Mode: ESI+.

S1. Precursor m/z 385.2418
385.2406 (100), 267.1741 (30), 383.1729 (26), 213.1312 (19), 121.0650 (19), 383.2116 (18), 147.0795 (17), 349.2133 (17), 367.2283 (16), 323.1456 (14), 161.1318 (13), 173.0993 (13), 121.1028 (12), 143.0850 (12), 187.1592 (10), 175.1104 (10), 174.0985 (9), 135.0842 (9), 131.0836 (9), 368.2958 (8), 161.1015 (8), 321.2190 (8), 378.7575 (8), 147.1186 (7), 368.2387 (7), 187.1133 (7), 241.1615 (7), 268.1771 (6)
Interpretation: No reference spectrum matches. No formula scored well. Low-mass fragments fit 161.1318 C12H17+, 143.0850 C11H11+, 121.0650 C8H9O+. It comes off at 4.7 min.

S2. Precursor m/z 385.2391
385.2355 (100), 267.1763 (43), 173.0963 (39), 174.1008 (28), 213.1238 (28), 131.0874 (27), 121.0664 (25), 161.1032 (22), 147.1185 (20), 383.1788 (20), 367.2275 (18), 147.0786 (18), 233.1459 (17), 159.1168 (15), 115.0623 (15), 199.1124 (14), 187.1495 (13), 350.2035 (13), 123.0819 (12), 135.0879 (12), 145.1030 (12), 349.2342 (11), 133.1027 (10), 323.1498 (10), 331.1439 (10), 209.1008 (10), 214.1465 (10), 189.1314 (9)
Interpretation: Composition C24H33O4+; not identified further. A better scan would help confirm this. It comes off at 4.7 min.

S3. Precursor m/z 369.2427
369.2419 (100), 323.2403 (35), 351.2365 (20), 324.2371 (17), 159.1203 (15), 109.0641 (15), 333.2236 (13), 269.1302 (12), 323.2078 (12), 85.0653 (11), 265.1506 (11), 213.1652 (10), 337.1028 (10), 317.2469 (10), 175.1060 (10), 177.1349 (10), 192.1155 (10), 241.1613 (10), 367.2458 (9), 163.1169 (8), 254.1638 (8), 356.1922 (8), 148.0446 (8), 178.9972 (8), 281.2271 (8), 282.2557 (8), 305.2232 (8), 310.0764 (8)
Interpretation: Tentative composition C24H33O3+. It comes off at 4.8 min.

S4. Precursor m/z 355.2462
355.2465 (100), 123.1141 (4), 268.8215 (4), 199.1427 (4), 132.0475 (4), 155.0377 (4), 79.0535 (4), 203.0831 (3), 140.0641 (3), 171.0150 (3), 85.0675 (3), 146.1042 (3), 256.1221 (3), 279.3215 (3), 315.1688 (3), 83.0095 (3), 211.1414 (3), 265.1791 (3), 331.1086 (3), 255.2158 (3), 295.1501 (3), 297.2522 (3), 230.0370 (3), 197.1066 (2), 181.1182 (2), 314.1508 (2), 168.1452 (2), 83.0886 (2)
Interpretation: Tentative composition C18H36NaO5+. This ion alone may not settle the call. It comes off at 4.8 min.

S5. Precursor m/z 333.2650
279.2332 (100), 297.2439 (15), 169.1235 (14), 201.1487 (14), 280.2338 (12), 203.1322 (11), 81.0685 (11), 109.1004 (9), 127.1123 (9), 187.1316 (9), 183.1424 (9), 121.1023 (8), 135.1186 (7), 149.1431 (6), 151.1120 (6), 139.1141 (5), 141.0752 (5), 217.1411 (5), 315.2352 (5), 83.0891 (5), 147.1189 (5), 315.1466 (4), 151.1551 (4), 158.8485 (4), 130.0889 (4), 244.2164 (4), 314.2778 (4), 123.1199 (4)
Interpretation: Composition C18H37O5+; not identified further. A better scan would help confirm this. It comes off at 4.8 min.

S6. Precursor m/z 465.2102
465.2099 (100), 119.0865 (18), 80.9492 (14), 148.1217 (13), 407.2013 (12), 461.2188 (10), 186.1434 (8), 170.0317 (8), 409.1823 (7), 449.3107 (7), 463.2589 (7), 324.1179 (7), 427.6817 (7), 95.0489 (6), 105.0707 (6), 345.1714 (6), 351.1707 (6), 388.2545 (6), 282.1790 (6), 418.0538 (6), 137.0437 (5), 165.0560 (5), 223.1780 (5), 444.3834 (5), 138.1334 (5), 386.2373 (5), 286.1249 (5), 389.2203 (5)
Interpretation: Tentative composition C22H34NaO9+. A better scan would help confirm this. It comes off at 4.8 min.

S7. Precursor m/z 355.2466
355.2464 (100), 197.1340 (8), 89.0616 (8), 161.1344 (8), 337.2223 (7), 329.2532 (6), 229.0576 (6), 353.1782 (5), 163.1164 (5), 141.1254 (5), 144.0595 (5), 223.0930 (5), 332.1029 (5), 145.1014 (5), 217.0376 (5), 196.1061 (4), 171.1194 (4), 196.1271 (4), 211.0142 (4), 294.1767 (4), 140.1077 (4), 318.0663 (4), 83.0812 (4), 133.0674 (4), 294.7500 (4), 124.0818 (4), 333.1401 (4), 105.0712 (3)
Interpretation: Tentative composition C18H36NaO5+. This ion alone may not settle the call. It comes off at 4.8 min.

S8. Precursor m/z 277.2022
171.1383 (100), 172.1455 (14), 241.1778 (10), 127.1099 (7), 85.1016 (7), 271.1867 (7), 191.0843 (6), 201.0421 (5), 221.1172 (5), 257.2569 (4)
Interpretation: [M+H]+ of C14H28O5; a weak lead is 2-[2-(2-hydroxyethoxy)ethoxy]ethyl octanoate, CCCCCCCC(=O)OCCOCCOCCO or something close to it. Likely class: Fatty Acyls. Confidence 0.51. It comes off at 4.9 min.
Peak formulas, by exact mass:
- 85.1016 C6H13+
- 171.1383 C10H19O2+
- 241.1778 C14H25O3+ (2 H2O lost)
Candidates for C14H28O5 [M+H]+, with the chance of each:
- 2-[2-(2-hydroxyethoxy)ethoxy]ethyl octanoate, CCCCCCCC(=O)OCCOCCOCCO, p=41%
- 2-[2-(2-hydroxyethoxy)ethoxy]ethyl 2-ethylhexanoate, CCCCC(CC)C(=O)OCCOCCOCCO, p=4%
- something else, p=55%

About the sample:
Source: Homo sapiens
Acquired on: maXis
Study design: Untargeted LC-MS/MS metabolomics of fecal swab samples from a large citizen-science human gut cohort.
Material: feces
Extract: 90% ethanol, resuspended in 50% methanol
Clinical group: unhealthy (not otherwise specified)
Dataset: AmericanGut3K dataset
